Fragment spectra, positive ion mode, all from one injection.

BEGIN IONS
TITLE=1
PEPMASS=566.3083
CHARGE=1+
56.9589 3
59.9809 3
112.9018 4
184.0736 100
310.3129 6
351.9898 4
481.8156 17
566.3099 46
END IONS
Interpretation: Ranked ion formulas (unconfirmed): C26H49NO10P+ (42% of fragment height). Retention time: 1202 s.

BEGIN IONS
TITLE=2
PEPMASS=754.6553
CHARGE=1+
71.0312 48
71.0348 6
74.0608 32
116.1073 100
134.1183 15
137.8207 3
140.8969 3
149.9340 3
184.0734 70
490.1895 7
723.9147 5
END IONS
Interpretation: Fragments with one fitting formula: 134.1183 C6H16NO2+, 116.1073 C6H14NO+, 74.0608 C3H8NO+. Retention time: 1188 s.

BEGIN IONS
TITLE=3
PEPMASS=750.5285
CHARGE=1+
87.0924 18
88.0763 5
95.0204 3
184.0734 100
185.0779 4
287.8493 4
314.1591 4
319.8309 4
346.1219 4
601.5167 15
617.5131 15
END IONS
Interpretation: Ion formula probably C39H77NO10P+. Retention time: 1156 s.
Fragment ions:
88.0763: C4H10NO+

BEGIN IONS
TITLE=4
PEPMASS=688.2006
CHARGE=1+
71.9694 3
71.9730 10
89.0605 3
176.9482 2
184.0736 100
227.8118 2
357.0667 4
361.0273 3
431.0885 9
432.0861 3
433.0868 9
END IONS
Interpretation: Ranked ion formulas (unconfirmed): C34H35NNaO13+ (74% of fragment height). If right, neutral C34H35NO13, [M+Na]+. Retention time: 1163 s.

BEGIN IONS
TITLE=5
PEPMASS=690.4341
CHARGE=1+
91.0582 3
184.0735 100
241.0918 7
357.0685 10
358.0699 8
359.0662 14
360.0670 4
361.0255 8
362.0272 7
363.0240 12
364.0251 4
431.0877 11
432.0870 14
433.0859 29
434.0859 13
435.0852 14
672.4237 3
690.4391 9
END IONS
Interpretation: Tentatively the lipid PS 29:2 (C35H64NO10P, [M+H]+). Retention time: 1140 s.

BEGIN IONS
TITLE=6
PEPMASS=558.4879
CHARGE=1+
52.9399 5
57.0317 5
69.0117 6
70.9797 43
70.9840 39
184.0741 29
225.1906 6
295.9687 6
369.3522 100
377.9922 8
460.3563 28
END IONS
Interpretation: Ion formula probably C36H64NO3+. Retention time: 1147 s.

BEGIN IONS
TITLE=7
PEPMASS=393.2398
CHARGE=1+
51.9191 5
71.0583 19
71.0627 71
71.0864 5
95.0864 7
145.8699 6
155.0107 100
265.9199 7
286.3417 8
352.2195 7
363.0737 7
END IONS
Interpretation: Ion formula probably C19H38O6P+. Retention time: 1203 s.
Fragment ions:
71.0864: C5H11+
95.0864: C7H11+
155.0107: C3H8O5P+

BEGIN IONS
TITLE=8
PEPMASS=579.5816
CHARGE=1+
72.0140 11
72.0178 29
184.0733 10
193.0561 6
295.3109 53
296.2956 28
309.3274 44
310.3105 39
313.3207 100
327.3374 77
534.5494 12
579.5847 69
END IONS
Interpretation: Composition C37H75N2O2+; not identified further. Retention time: 1197 s.
Fragment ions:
295.3109: C19H39N2+
296.2956: C19H38NO+
309.3274: C20H41N2+
310.3105: C20H40NO+
327.3374: C20H43N2O+
579.5847: C37H75N2O2+ (precursor)

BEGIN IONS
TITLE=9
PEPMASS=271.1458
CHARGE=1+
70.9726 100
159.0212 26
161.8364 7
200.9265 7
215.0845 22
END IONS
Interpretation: Ion formula probably C14H24O3P+. Much of the strong signal is not assigned to this ion. Retention time: 1141 s.

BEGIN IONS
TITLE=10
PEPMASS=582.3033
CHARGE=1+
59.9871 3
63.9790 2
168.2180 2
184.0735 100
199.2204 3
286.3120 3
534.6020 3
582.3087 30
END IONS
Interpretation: Ranked ion formulas (unconfirmed): C31H45NNaO8+ (67% of fragment height). Retention time: 1147 s.

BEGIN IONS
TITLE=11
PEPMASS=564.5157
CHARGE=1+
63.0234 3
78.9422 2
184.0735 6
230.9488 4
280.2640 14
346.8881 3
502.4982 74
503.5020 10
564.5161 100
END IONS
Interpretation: Ranked ion formulas (unconfirmed): C39H66NO+ (56% of fragment height). Retention time: 1201 s.

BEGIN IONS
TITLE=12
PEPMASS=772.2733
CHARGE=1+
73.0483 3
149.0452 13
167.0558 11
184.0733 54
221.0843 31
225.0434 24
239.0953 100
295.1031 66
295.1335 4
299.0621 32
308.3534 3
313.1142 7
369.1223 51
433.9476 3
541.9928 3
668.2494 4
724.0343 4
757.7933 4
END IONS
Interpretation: Reads as siloxane background ion. This scan alone may not settle the call. Retention time: 1174 s.

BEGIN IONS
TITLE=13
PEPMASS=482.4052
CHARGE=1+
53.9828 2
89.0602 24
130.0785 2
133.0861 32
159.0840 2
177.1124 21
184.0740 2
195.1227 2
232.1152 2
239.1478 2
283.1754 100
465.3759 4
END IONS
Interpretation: Likely formula C25H52O7 ([M+NH4]+, ion C25H56NO7+). Retention time: 1188 s.
Possible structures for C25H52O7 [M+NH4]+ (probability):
CCCCCCCCCCCCCOCCOCCOCCOCCOCCOCCO (15%)
CCCCCCCCCCCC(C)OCCOCCOCCOCCOCCOCCO (in silico) (8%)
not listed (77%)
Fragment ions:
283.1754: C12H27O7+

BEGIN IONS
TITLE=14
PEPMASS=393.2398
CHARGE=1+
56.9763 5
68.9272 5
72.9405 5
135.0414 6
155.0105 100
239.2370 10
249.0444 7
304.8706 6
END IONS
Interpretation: Ion formula probably C19H38O6P+. Retention time: 1152 s.
Possible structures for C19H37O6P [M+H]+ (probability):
CPA(16:0/0:0), CCCCCCCCCCCCCCCC(=O)OCC1COP(=O)(O)O1 (43%)
not listed (57%)
Fragment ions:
155.0105: C3H8O5P+
239.2370: C16H31O+

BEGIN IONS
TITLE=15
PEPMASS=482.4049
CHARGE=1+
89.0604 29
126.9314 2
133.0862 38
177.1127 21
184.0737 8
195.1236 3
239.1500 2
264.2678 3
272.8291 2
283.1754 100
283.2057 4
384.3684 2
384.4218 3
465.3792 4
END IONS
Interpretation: Likely formula C25H52O7 ([M+NH4]+, ion C25H56NO7+). Retention time: 1163 s.
Possible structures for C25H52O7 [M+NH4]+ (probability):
CCCCCCCCCCCCCOCCOCCOCCOCCOCCOCCO (15%)
CCCCCCCCCCCC(C)OCCOCCOCCOCCOCCOCCO (in silico) (8%)
not listed (77%)
Fragment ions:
283.1754: C12H27O7+

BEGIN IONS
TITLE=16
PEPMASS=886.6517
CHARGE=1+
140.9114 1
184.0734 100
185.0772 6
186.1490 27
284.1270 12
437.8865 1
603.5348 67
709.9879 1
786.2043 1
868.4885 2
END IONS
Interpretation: Ion formula probably C49H93NO10P+. Retention time: 1144 s.
Fragment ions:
186.1490: C10H20NO2+
284.1270: C10H23NO6P+
603.5348: C39H71O4+

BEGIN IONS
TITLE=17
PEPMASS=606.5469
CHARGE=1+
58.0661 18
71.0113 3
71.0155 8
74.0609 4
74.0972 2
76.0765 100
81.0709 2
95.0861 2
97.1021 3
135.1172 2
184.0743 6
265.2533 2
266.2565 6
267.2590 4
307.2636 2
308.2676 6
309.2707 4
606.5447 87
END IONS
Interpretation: Fragments with one fitting formula: 76.0765 C3H10NO+. Ranked ion formulas (unconfirmed): C38H72NO4+ (42% of fragment height). Retention time: 1177 s.

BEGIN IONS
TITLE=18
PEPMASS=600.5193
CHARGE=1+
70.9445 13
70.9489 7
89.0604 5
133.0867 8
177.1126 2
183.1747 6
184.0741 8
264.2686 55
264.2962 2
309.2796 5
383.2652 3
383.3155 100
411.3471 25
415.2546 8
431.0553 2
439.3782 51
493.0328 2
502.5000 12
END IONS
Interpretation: Ion formula probably C35H70NO6+. This scan alone may not settle the call. Retention time: 1149 s.
Fragment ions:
183.1747: C12H23O+
264.2686: C18H34N+
309.2796: C20H37O2+
383.3155: C23H43O4+
411.3471: C25H47O4+
439.3782: C27H51O4+
502.5000: C34H64NO+

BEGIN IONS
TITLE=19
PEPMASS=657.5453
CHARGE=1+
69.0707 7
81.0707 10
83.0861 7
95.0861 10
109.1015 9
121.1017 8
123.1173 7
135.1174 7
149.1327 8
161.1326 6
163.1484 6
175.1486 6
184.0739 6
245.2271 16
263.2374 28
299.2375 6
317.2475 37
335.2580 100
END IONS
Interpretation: Ion formula probably C42H73O5+. Retention time: 1150 s.
Fragment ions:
69.0707: C5H9+
81.0707: C6H9+
83.0861: C6H11+
95.0861: C7H11+
109.1015: C8H13+
121.1017: C9H13+
123.1173: C9H15+
135.1174: C10H15+
149.1327: C11H17+
161.1326: C12H17+
163.1484: C12H19+
175.1486: C13H19+
245.2271: C18H29+
263.2374: C18H31O+
299.2375: C21H31O+
317.2475: C21H33O2+
335.2580: C21H35O3+

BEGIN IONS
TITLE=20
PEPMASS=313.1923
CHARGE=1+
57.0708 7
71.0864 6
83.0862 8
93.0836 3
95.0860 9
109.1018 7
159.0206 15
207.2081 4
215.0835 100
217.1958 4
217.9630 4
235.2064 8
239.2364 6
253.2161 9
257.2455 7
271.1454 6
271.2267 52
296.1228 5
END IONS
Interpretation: Ion formula probably C17H30O3P+. The call may need more than this one scan. Retention time: 1178 s.
Fragment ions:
57.0708: C4H9+
71.0864: C5H11+
83.0862: C6H11+
95.0860: C7H11+
109.1018: C8H13+
159.0206: C6H8O3P+
215.0835: C10H16O3P+

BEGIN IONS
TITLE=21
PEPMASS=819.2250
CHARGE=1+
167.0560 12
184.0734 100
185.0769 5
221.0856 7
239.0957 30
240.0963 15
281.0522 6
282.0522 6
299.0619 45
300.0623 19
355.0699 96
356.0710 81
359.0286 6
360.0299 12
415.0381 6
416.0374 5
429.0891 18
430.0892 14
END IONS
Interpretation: Reads as siloxane background ion. Retention time: 1193 s.

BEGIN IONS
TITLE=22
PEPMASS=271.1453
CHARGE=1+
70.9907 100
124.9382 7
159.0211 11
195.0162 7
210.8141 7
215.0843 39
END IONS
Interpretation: Ion formula probably C14H24O3P+. Much of the strong signal is not assigned to this ion. Retention time: 1183 s.

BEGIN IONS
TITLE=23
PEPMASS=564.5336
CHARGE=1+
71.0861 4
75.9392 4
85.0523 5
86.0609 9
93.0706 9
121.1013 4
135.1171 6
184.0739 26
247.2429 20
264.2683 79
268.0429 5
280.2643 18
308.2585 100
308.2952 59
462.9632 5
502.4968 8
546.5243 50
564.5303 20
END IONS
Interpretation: Likely the lipid Cer 36:2;O2 (C36H69NO3, [M+H]+). Retention time: 1151 s.
Fragment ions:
86.0609: C4H8NO+
93.0706: C7H9+
121.1013: C9H13+
135.1171: C10H15+
247.2429: C18H31+
264.2683: C18H34N+
280.2643: C18H34NO+
308.2585: C19H34NO2+
308.2952: C20H38NO+
546.5243: C36H68NO2+
564.5303: C36H70NO3+ (precursor)

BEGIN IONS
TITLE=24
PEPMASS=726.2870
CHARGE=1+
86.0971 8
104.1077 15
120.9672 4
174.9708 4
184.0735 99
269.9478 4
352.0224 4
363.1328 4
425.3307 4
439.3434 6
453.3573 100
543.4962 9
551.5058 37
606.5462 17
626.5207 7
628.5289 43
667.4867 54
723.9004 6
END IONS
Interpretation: Fragments with one fitting formula: 104.1077 C5H14NO+, 86.0971 C5H12N+. Retention time: 1190 s.

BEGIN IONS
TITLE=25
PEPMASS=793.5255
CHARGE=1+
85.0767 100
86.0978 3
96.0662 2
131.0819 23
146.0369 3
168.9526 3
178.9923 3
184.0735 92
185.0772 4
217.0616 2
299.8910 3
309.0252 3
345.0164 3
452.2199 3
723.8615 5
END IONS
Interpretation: Fragments with one fitting formula: 131.0819 C5H11N2O2+, 85.0767 C4H9N2+. Retention time: 1172 s.

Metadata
Mass spectrometer: Q Exactive
Study design: LC-MS/MS data from mouse whole brain lipid extracts and lipid standard mixes were acquired to support FDR-controlled metabolite annotation for imaging mass spectrometry. The runs differ mainly in collision energy and sample type (brain extract vs standard mix).
This injection: method: reverse phase LC, Q Exactive, positive mode; material: lipid standard mix; run type: standard
Project: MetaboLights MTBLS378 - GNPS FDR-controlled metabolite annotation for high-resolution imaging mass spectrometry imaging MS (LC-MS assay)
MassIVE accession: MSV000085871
